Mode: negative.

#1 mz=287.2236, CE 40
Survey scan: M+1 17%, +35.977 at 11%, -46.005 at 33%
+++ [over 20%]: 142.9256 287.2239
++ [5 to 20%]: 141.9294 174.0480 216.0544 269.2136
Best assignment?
Tentative composition C16H31O4-. Eluted at 777 s.

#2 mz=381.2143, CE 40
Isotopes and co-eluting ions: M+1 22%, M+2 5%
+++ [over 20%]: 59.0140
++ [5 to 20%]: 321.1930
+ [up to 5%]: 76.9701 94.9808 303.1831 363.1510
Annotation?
Mass differences fit C2H4O2 to 321.1930. Formula candidates: C17H33O9-, score 0.90. Under C17H33O9-: fragments: 321.1930 C15H29O7-, 59.0140 C2H3O2-. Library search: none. Eluted at 778 s.

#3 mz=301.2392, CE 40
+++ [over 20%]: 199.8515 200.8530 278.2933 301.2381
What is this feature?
Composition C17H33O4-; not identified further. Much of the strong signal is not assigned to this ion. The spectrum may be mixed. Eluted at 778 s.

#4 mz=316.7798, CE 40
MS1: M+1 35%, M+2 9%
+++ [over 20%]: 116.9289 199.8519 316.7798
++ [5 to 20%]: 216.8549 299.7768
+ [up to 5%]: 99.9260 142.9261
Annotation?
Reads as inorganic or metal-containing ion. Eluted at 778 s.

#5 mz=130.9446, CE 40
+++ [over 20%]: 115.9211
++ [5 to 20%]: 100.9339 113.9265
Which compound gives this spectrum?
Reads as inorganic or metal-containing ion. Eluted at 779 s.

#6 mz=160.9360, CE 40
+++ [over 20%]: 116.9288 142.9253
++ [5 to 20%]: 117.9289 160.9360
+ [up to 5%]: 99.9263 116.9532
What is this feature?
Reads as inorganic or metal-containing ion. Eluted at 780 s.

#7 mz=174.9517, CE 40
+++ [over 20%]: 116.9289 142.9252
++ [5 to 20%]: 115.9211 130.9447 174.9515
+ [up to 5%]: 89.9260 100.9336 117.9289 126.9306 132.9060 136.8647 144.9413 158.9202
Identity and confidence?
Reads as inorganic or metal-containing ion. Eluted at 781 s.

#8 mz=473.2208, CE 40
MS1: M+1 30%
+++ [over 20%]: 59.0141 [C2H3O2-] 112.0280 [C4H4N2O2-•] 139.1641 140.0072 144.0793 149.1387
Best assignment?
Tentative composition C27H29N4O4-. Eluted at 781 s.
Ranked candidates for C27H30N4O4 [M-H]-: Darexaban, COc1ccc(C(=O)Nc2cccc(O)c2NC(=O)c2ccc(N3CCCN(C)CC3)cc2)cc1, p=0.27 | none of these, p=0.73

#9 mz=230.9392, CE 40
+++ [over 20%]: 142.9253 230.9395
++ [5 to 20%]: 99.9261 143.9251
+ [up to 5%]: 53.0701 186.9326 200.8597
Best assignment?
Reads as inorganic or metal-containing ion. Eluted at 782 s.

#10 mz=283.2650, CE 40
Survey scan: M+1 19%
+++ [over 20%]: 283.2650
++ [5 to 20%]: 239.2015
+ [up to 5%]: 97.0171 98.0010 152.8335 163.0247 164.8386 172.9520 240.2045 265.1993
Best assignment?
Composition C18H35O2-; not identified further. This scan alone may not settle the call. Eluted at 783 s.

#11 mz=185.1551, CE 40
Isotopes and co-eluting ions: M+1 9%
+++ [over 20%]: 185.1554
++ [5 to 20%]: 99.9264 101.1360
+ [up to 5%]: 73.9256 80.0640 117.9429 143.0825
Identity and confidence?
Composition C11H21O2-; not identified further. Eluted at 784 s.

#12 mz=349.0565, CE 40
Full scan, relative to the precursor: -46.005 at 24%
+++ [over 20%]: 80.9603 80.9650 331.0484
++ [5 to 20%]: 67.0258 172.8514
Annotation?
Reads as inorganic or metal-containing ion. Eluted at 787 s.

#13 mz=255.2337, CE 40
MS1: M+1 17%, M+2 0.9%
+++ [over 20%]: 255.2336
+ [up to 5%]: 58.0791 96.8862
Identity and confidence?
Tentative composition C16H31O2-. This scan alone may not settle the call. Eluted at 787 s.
Ranked candidates for C16H32O2 [M-H]-: Palmitic acid, CCCCCCCCCCCCCCCC(=O)O, p=0.28 | none of these, p=0.72

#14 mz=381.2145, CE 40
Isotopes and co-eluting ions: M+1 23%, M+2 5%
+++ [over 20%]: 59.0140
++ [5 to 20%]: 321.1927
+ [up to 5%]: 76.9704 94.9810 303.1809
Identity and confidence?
Mass differences fit C2H4O2 to 321.1927. Formula candidates: C17H33O9-, score 0.59. Under C17H33O9-: main product ions: 321.1927 C15H29O7-, 59.0140 C2H3O2-. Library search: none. Eluted at 788 s.

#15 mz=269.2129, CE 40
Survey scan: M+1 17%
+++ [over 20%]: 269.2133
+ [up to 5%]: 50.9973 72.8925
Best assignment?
Composition C16H29O3-; not identified further. This scan alone may not settle the call. Eluted at 788 s.

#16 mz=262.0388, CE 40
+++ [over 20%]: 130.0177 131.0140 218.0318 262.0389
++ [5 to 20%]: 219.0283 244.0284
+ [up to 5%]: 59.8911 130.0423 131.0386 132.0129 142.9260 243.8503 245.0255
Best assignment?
Reads as metal adduct ion. Eluted at 789 s.

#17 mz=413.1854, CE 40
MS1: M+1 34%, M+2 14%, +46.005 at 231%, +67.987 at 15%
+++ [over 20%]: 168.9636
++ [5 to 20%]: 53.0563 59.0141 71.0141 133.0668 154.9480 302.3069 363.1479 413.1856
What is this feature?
No formula scored well. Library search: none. Eluted at 789 s.

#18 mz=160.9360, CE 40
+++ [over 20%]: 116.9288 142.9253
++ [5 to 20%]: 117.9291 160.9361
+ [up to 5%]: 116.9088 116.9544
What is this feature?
Reads as inorganic or metal-containing ion. Eluted at 790 s.

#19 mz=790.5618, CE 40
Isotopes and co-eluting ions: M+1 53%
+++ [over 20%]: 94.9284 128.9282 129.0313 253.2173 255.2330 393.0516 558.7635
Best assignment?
Tentative composition C42H81NO10P-. Eluted at 791 s.

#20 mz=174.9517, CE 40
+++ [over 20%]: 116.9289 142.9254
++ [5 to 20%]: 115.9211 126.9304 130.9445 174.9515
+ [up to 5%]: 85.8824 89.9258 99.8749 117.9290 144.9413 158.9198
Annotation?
Reads as inorganic or metal-containing ion. Eluted at 791 s.

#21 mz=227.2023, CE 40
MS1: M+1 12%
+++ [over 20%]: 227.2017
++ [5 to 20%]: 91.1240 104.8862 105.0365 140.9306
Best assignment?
Composition C14H27O2-; not identified further. Eluted at 791 s.

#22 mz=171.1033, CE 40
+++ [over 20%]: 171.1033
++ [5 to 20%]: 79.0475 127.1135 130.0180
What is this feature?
Tentative composition C9H15O3-. The spectrum may be mixed. Eluted at 791 s.

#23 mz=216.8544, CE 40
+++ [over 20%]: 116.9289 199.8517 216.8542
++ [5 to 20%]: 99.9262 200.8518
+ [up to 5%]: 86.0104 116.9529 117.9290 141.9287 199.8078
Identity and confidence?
Reads as inorganic or metal-containing ion. Eluted at 792 s.

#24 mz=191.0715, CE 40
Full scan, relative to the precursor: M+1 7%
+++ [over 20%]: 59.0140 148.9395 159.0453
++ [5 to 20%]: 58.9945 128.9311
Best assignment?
Mass differences fit CH4O to 159.0453. No formula scored well. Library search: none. Eluted at 792 s.

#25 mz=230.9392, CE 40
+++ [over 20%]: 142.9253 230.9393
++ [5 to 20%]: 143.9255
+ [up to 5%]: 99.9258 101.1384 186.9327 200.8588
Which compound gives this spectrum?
Reads as inorganic or metal-containing ion. Eluted at 792 s.

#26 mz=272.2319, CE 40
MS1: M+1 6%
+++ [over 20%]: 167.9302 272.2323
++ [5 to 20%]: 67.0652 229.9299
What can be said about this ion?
Composition C16H31O3-; not identified further. The selected precursor is its M+1 isotope peak. Eluted at 793 s.

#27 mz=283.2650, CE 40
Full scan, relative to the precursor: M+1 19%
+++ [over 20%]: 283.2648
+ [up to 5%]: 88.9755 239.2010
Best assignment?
Composition C18H35O2-; not identified further. This scan alone may not settle the call. Eluted at 794 s.

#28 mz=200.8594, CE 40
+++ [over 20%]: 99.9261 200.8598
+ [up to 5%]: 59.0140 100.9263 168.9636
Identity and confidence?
Reads as inorganic or metal-containing ion. This scan alone may not settle the call. Eluted at 795 s.

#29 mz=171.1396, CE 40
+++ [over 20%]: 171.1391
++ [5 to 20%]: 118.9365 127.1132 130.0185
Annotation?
C10H19O2-; most likely C10H20O2 as [M-H]-. No structure assigned. The spectrum may be mixed. Eluted at 796 s.

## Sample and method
Sample origin: Mus musculus
Acquired on: Thermo Q Exactive HF hybrid Orbitrap
This injection: strain: C57 (wild-type control for Shank3b); material: anterior cingulate cortex; genotype: wild type; treatment: WT; sample source: Anterior Cingulate Cortex
Project: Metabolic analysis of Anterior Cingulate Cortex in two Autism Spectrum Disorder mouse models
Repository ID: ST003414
